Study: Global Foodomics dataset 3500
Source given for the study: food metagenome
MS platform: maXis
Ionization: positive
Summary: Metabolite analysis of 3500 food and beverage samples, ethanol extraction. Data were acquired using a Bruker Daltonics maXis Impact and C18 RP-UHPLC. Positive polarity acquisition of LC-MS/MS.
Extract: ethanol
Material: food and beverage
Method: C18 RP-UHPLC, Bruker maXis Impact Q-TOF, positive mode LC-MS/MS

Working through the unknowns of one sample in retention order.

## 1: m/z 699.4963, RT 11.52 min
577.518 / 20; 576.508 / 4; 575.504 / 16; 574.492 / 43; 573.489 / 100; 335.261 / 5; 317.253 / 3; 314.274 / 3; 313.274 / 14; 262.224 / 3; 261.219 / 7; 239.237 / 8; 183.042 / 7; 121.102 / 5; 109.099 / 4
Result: Tentatively CCC=CCC=CCC=CCCCCCCCC(=O)OC(COC(=O)CCCCCCCCCCCCCCC)COP(=O)(O)OCC or a related isomer (C39H71O8P, [M+H]+). Likely class: Glycerophospholipids. Confidence 0.64.
Chance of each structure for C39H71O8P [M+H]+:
CCC=CCC=CCC=CCCCCCCCC(=O)OC(COC(=O)CCCCCCCCCCCCCCC)COP(=O)(O)OCC: 0.64
not listed: 0.36
Annotated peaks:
121.102: C9H13+
183.042: C5H12O5P+
239.237: C16H31O+
313.274: C19H37O3+
573.489: C37H65O4+ loss of C2H7O4P
575.504: C37H67O4+ loss of C2H5O4P
577.518: C37H69O4+ loss of C2H3O4P

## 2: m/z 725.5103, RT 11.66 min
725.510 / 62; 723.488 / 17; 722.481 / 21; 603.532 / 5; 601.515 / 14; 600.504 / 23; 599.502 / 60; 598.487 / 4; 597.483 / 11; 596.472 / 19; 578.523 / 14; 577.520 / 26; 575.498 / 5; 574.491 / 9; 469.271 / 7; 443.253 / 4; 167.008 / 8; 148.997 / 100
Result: Composition C41H74O8P+; not identified further. This scan alone may not settle the call.

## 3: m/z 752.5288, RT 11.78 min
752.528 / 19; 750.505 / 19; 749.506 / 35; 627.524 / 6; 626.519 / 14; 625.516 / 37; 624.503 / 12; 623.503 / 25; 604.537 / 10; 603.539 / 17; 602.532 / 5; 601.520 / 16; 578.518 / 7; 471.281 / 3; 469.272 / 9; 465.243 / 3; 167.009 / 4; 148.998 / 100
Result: Tentatively CCCCCCC=CCC=CCCCCCCCCCC(=O)OC(COC(=O)CCCCCCCCCCCCCC)COP(=O)(O)OCC or a related isomer (C41H77O8P, [M+Na]+). The selected precursor is its M+1 isotope peak. Confidence 0.52.

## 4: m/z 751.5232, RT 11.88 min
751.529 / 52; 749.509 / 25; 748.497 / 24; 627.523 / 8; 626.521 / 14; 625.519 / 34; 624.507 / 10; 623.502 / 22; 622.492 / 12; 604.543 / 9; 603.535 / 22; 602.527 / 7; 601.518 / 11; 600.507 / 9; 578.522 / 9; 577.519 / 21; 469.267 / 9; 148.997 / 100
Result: Ion C41H77NaO8P+, likely [M+Na]+ of C41H77O8P; structure open. Likely class: Glycerophospholipids. Confidence 0.97.
Chance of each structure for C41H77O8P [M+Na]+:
CCCCCCCCC=CCCCCCCCC(=O)OCC(COP(=O)(O)OCC)OC(=O)CCCCCCCC=CCCCCCCCC: 0.30
CCCCCCCCC=CCCCCCCCC(=O)OCC(COP(=O)(OC)OC)OC(=O)CCCCCCCC=CCCCCCCCC: 0.07
not listed: 0.63
Annotated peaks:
148.997: C2H7NaO4P+
469.267: C23H43NaO6P+
603.535: C39H71O4+ loss of C2H6NaO4P
751.529: C41H77NaO8P+ (precursor)

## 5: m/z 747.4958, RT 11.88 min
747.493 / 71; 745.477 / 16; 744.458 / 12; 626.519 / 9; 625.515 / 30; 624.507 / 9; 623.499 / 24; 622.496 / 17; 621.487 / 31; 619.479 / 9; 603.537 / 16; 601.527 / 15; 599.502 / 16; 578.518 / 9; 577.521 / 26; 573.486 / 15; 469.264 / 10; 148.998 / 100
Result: Tentative composition C41H73NaO8P+. Confidence 0.67.
Chance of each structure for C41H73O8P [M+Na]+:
CCC=CCC=CCC=CCCCCCCCC(=O)OC(COC(=O)CCCCCCCC=CCCCCCCCC)COP(=O)(O)OCC: 0.30
CCCCCC=CCC=CCC=CCC=CCCCC(=O)OC(COC(=O)CCCCCCCCCCCCCCC)COP(=O)(O)OCC: 0.09
not listed: 0.61
Annotated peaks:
148.998: C2H7NaO4P+
577.521: C37H69O4+ loss of C4H4NaO4P
603.537: C39H71O4+ loss of C2H2NaO4P
623.499: C39H68NaO4+ loss of C2H5O4P
625.515: C39H70NaO4+ loss of C2H3O4P
747.493: C41H73NaO8P+ (precursor)

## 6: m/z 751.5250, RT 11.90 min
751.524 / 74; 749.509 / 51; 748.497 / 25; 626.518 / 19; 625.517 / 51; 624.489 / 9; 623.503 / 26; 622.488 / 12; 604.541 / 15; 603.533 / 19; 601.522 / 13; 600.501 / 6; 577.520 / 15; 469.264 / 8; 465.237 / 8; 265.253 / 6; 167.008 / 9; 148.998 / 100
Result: Ion C41H77NaO8P+, likely [M+Na]+ of C41H77O8P; structure open. Likely class: Glycerophospholipids. Confidence 0.97.
Chance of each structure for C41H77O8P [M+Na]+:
CCCCCCCCC=CCCCCCCCC(=O)OCC(COP(=O)(O)OCC)OC(=O)CCCCCCCC=CCCCCCCCC: 0.30
CCCCCCCCC=CCCCCCCCC(=O)OCC(COP(=O)(OC)OC)OC(=O)CCCCCCCC=CCCCCCCCC: 0.07
not listed: 0.63
Annotated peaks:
148.998: C2H7NaO4P+
167.008: C2H9NaO5P+
265.253: C18H33O+
465.237: C23H39NaO6P+
577.520: C37H69O4+ loss of C4H8NaO4P
751.524: C41H77NaO8P+ (precursor)

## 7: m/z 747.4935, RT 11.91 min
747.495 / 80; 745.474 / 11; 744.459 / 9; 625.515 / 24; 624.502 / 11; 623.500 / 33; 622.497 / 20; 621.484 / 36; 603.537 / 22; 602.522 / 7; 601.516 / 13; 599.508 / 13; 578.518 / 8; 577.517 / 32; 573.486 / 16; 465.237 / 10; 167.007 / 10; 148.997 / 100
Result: Tentative composition C41H73NaO8P+. Confidence 0.67.
Chance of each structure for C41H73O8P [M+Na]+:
CCC=CCC=CCC=CCCCCCCCC(=O)OC(COC(=O)CCCCCCCC=CCCCCCCCC)COP(=O)(O)OCC: 0.30
CCCCCC=CCC=CCC=CCC=CCCCC(=O)OC(COC(=O)CCCCCCCCCCCCCCC)COP(=O)(O)OCC: 0.09
not listed: 0.61
Annotated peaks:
148.997: C2H7NaO4P+
167.007: C2H9NaO5P+
465.237: C23H39NaO6P+
601.516: C37H70NaO4+ loss of C4H3O4P
623.500: C39H68NaO4+ loss of C2H5O4P
625.515: C39H70NaO4+ loss of C2H3O4P
747.495: C41H73NaO8P+ (precursor)

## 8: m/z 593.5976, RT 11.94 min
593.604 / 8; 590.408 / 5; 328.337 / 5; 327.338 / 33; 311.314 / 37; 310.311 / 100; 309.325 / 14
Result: Likely CCCCCCCCCCCCCCCCCC(=O)NCCNC(=O)CCCCCCCCCCCCCCCCC or a close isomer (C38H76N2O2, [M+H]+). Likely class: Fatty Acyls. Confidence 0.75.
Chance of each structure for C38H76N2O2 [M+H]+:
CCCCCCCCCCCCCCCCCC(=O)NCCNC(=O)CCCCCCCCCCCCCCCCC: 0.75
not listed: 0.25
Annotated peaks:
309.325: C20H41N2+
310.311: C20H40NO+
327.338: C20H43N2O+
593.604: C38H77N2O2+ (precursor)

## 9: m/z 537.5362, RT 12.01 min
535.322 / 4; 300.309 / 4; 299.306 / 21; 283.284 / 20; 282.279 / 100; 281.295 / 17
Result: Tentatively N-[2-(hexadecanoylamino)ethyl]hexadecanamide, CCCCCCCCCCCCCCCC(=O)NCCNC(=O)CCCCCCCCCCCCCCC or a related isomer (C34H68N2O2, [M+H]+). Likely class: Fatty Acyls. Confidence 0.68.
Chance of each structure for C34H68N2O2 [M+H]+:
N-[2-(hexadecanoylamino)ethyl]hexadecanamide, CCCCCCCCCCCCCCCC(=O)NCCNC(=O)CCCCCCCCCCCCCCC: 0.68
not listed: 0.32
Annotated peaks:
281.295: C18H37N2+
282.279: C18H36NO+
299.306: C18H39N2O+

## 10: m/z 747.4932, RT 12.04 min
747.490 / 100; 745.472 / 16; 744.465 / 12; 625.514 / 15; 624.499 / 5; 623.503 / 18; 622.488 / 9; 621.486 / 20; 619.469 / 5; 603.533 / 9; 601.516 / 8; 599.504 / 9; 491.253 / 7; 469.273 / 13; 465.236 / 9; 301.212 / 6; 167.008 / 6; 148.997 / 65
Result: Tentative composition C41H73NaO8P+. Confidence 0.67.
Chance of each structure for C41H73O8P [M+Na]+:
CCC=CCC=CCC=CCCCCCCCC(=O)OC(COC(=O)CCCCCCCC=CCCCCCCCC)COP(=O)(O)OCC: 0.30
CCCCCC=CCC=CCC=CCC=CCCCC(=O)OC(COC(=O)CCCCCCCCCCCCCCC)COP(=O)(O)OCC: 0.09
not listed: 0.61
Annotated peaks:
148.997: C2H7NaO4P+
167.008: C2H9NaO5P+
465.236: C23H39NaO6P+
491.253: C25H41NaO6P+
599.504: C39H67O4+ loss of C2H6NaO4P
601.516: C37H70NaO4+ loss of C4H3O4P
623.503: C39H68NaO4+ loss of C2H5O4P
625.514: C39H70NaO4+ loss of C2H3O4P
747.490: C41H73NaO8P+ (precursor)

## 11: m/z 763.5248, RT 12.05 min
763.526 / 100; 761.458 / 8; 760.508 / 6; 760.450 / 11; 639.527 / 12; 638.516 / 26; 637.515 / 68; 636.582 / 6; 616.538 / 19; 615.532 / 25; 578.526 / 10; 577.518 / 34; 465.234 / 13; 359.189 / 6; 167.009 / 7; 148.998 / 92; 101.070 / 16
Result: Tentative composition C42H77NaO8P+. This ion alone may not settle the call. Confidence 0.58.
Annotated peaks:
148.998: C2H7NaO4P+
763.526: C42H77NaO8P+ (precursor)

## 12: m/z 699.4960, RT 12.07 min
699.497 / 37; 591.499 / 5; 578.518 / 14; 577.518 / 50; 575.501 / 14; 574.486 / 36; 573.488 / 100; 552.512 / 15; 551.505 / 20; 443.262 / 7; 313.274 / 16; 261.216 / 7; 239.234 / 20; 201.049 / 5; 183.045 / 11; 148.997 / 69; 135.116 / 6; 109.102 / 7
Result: Tentative composition C37H73NaO8P+. Confidence 0.72.
Chance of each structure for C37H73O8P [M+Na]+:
1,2-dipalmitoyl-glycero-3-phosphoethanol, CCCCCCCCCCCCCCCC(=O)OCC(COP(=O)(O)OCC)OC(=O)CCCCCCCCCCCCCCC: 0.30
CCCCCCCCCCCCCCCC(=O)OCC(COP(=O)(OC)OC)OC(=O)CCCCCCCCCCCCCCC: 0.13
CCCCCCCCCCCCCCCC(=O)OCC(COP(=O)(O)CCO)OC(=O)CCCCCCCCCCCCCCC: 0.10
not listed: 0.47
Annotated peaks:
148.997: C2H7NaO4P+
313.274: C19H37O3+
551.505: C35H67O4+ loss of C2H6NaO4P
575.501: C35H68NaO4+ loss of C2H5O4P
577.518: C35H70NaO4+ loss of C2H3O4P
591.499: C37H67O5+ loss of H6NaO3P
699.497: C37H73NaO8P+ (precursor)

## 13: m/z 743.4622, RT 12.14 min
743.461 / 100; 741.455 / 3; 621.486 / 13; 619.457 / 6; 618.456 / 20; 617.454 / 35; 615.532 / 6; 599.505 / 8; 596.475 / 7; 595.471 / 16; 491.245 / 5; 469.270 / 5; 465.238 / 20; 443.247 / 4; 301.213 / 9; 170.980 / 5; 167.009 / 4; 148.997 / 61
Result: Tentatively CCC=CCC=CCC=CCCCCCCCC(=O)OCC(COP(=O)(O)OCC)OC(=O)CCCCCCCC=CCC=CCC=CCC or a related isomer (C41H69O8P, [M+Na]+). Likely class: Glycerophospholipids. Confidence 0.50.
Chance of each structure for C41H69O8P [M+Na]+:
CCC=CCC=CCC=CCCCCCCCC(=O)OCC(COP(=O)(O)OCC)OC(=O)CCCCCCCC=CCC=CCC=CCC: 0.50
CCC=CCC=CCC=CCCCCCCCCCC(=O)OC(COC(=O)CCCCCC=CCC=CCC=CCC)COP(=O)(O)OCC: 0.11
not listed: 0.39
Annotated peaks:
148.997: C2H7NaO4P+
167.009: C2H9NaO5P+
301.213: C18H30NaO2+
599.505: C39H67O4+ loss of C2H2NaO4P
621.486: C39H66NaO4+ loss of C2H3O4P

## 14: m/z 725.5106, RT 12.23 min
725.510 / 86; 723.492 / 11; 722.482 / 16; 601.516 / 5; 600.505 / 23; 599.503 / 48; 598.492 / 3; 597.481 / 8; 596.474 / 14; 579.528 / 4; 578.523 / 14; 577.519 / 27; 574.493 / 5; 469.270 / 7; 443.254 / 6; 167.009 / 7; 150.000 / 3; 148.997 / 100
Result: Ion C39H75NaO8P+, likely [M+Na]+ of C39H75O8P; structure open. Likely class: Glycerophospholipids. Confidence 0.95.
Chance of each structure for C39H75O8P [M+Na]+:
1-palmitoyl-2-oleoyl-glycero-3-phosphoethanol, CCCCCCCCC=CCCCCCCCC(=O)OC(COC(=O)CCCCCCCCCCCCCCC)COP(=O)(O)OCC: 0.30
CCCCCCCCC=CCCCCCCCC(=O)OCC(COP(=O)(O)OCC)OC(=O)CCCCCCCCCCCCCCC: 0.11
not listed: 0.59
Annotated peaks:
148.997: C2H7NaO4P+
469.270: C23H43NaO6P+
577.519: C37H69O4+ loss of C2H6NaO4P
599.503: C37H68NaO4+ loss of C2H7O4P
601.516: C37H70NaO4+ loss of C2H5O4P
725.510: C39H75NaO8P+ (precursor)

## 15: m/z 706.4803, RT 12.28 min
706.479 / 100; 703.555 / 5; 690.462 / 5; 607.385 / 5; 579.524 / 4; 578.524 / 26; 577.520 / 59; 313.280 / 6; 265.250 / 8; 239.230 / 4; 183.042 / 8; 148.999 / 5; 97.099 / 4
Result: Tentative composition C40H69NO7P+. This scan alone may not settle the call. Confidence 0.72.
Annotated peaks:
148.999: C4H6O4P+
183.042: C5H12O5P+
577.520: C37H69O4+ loss of C3NO3P
706.479: C40H69NO7P+ (precursor)

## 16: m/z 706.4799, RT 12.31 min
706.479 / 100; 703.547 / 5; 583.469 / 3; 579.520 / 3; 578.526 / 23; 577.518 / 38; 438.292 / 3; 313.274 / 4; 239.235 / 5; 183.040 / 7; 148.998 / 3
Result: Tentative composition C40H69NO7P+. This scan alone may not settle the call. Confidence 0.72.
Annotated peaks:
313.274: C19H37O3+
577.518: C37H69O4+ loss of C3NO3P
583.469: C38H63O4+ loss of C2H6NO3P
706.479: C40H69NO7P+ (precursor)

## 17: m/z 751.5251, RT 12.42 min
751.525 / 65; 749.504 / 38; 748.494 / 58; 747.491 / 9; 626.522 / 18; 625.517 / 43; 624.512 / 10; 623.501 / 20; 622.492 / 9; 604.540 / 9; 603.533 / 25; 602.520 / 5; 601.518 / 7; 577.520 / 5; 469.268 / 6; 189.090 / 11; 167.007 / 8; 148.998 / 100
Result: Ion C41H77NaO8P+, likely [M+Na]+ of C41H77O8P; structure open. Confidence 0.97.
Chance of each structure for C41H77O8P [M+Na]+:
CCCCCCCCC=CCCCCCCCC(=O)OCC(COP(=O)(O)OCC)OC(=O)CCCCCCCC=CCCCCCCCC: 0.30
CCCCCCCCC=CCCCCCCCC(=O)OCC(COP(=O)(OC)OC)OC(=O)CCCCCCCC=CCCCCCCCC: 0.07
not listed: 0.63
Annotated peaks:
148.998: C2H7NaO4P+
167.007: C2H9NaO5P+
469.268: C23H43NaO6P+
577.520: C37H69O4+ loss of C4H8NaO4P
751.525: C41H77NaO8P+ (precursor)

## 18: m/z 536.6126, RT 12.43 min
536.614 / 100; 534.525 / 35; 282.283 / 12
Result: Tentative composition C37H78N+. This scan alone may not settle the call.

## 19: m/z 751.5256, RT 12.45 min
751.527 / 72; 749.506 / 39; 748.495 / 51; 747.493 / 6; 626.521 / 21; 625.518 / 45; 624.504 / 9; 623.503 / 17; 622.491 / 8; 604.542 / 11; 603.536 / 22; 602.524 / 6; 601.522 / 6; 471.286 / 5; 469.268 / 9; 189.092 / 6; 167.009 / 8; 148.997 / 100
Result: Ion C41H77NaO8P+, likely [M+Na]+ of C41H77O8P; structure open. Confidence 0.97.
Chance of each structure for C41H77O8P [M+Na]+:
CCCCCCCCC=CCCCCCCCC(=O)OCC(COP(=O)(O)OCC)OC(=O)CCCCCCCC=CCCCCCCCC: 0.30
CCCCCCCCC=CCCCCCCCC(=O)OCC(COP(=O)(OC)OC)OC(=O)CCCCCCCC=CCCCCCCCC: 0.07
not listed: 0.63
Annotated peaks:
148.997: C2H7NaO4P+
189.092: C12H13O2+
469.268: C23H43NaO6P+
603.536: C39H71O4+ loss of C2H6NaO4P
751.527: C41H77NaO8P+ (precursor)

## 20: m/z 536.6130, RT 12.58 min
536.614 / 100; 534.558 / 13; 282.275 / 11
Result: Tentative composition C37H78N+. This scan alone may not settle the call.

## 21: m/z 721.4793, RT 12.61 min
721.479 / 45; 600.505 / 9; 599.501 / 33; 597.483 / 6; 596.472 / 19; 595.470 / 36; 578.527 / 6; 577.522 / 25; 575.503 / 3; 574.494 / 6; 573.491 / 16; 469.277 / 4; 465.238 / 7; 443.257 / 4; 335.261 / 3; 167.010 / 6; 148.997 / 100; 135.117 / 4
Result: Tentative composition C39H71NaO8P+. Confidence 0.58.
Chance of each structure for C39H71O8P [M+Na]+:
CCC=CCC=CCC=CCCCCCCCC(=O)OC(COC(=O)CCCCCCCCCCCCCCC)COP(=O)(O)OCC: 0.25
CCCC=CCC=CCCCCCCCC(=O)OC(COC(=O)CCCCCCCC=CCCCCCCCC)COP(=O)(O)OCC: 0.10
CCCCC=CCCCCCCCC(=O)OCC(COP(=O)(O)OCC)OC(=O)CCCCCCCCCC=CCC=CCCCCC: 0.08
CCCC=CCCCCCCCC(=O)OCC(COP(=O)(O)OCC)OC(=O)CCCCCCCCCC=CCC=CCCCCCC: 0.03
not listed: 0.54
Annotated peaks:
148.997: C2H7NaO4P+
443.257: C23H40O6P+
465.238: C23H39NaO6P+
597.483: C37H66NaO4+ loss of C2H5O4P
599.501: C37H68NaO4+ loss of C2H3O4P
721.479: C39H71NaO8P+ (precursor)

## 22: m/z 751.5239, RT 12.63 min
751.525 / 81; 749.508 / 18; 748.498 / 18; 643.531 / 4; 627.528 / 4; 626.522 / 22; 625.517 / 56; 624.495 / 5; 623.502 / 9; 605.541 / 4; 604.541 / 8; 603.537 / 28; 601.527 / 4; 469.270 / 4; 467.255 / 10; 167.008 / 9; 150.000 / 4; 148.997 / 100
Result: Ion C41H77NaO8P+, likely [M+Na]+ of C41H77O8P; structure open. Likely class: Glycerophospholipids. Confidence 0.98.
Chance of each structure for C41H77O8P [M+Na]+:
CCCCCCCCC=CCCCCCCCC(=O)OCC(COP(=O)(O)OCC)OC(=O)CCCCCCCC=CCCCCCCCC: 0.30
CCCCCCCCC=CCCCCCCCC(=O)OCC(COP(=O)(OC)OC)OC(=O)CCCCCCCC=CCCCCCCCC: 0.07
not listed: 0.63
Annotated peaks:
148.997: C2H7NaO4P+
167.008: C2H9NaO5P+
467.255: C23H41NaO6P+
603.537: C39H71O4+ loss of C2H6NaO4P
643.531: C41H71O5+ loss of H6NaO3P
751.525: C41H77NaO8P+ (precursor)

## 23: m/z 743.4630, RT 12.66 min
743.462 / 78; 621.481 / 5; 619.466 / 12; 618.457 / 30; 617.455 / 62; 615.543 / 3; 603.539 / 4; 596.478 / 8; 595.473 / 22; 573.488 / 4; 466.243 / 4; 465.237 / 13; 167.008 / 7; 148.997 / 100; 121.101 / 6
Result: Tentatively CCC=CCC=CCC=CCCCCCCCC(=O)OCC(COP(=O)(O)OCC)OC(=O)CCCCCCCC=CCC=CCC=CCC or a related isomer (C41H69O8P, [M+Na]+). Likely class: Glycerophospholipids. Confidence 0.51.
Chance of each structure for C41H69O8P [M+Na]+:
CCC=CCC=CCC=CCCCCCCCC(=O)OCC(COP(=O)(O)OCC)OC(=O)CCCCCCCC=CCC=CCC=CCC: 0.51
CCC=CCC=CCC=CCCCCCCCCCC(=O)OC(COC(=O)CCCCCC=CCC=CCC=CCC)COP(=O)(O)OCC: 0.11
not listed: 0.38
Annotated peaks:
121.101: C9H13+
148.997: C2H7NaO4P+
167.008: C2H9NaO5P+
465.237: C23H39NaO6P+
595.473: C39H63O4+ loss of C2H6NaO4P
743.462: C41H69NaO8P+ (precursor)

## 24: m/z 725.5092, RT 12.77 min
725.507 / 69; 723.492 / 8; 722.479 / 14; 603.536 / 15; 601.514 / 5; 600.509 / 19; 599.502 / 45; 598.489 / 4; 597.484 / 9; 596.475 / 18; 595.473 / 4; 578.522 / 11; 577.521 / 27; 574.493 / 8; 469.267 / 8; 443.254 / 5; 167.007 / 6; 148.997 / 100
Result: Ion C39H75NaO8P+, likely [M+Na]+ of C39H75O8P; structure open. Likely class: Glycerophospholipids. This scan alone may not settle the call. Confidence 0.89.
Chance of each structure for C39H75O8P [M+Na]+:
1-palmitoyl-2-oleoyl-glycero-3-phosphoethanol, CCCCCCCCC=CCCCCCCCC(=O)OC(COC(=O)CCCCCCCCCCCCCCC)COP(=O)(O)OCC: 0.30
CCCCCCCCC=CCCCCCCCC(=O)OCC(COP(=O)(O)OCC)OC(=O)CCCCCCCCCCCCCCC: 0.09
not listed: 0.61
Annotated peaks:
148.997: C2H7NaO4P+
167.007: C2H9NaO5P+
443.254: C21H41NaO6P+
577.521: C37H69O4+ loss of C2H6NaO4P
599.502: C37H68NaO4+ loss of C2H7O4P
725.507: C39H75NaO8P+ (precursor)

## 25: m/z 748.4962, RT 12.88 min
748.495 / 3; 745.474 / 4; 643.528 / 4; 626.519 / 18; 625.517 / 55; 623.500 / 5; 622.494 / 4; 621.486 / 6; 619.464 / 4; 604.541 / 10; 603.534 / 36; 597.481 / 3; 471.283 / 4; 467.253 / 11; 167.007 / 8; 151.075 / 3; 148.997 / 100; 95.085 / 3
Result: Likely CCCCCC=CCC=CCCCCCCCC(=O)OCC(COP(=O)(O)OCC)OC(=O)CCCCCCCC=CCC=CCCCCC or a close isomer (C41H73O8P, [M+Na]+). The selected precursor is its M+1 isotope peak. Confidence 0.74.
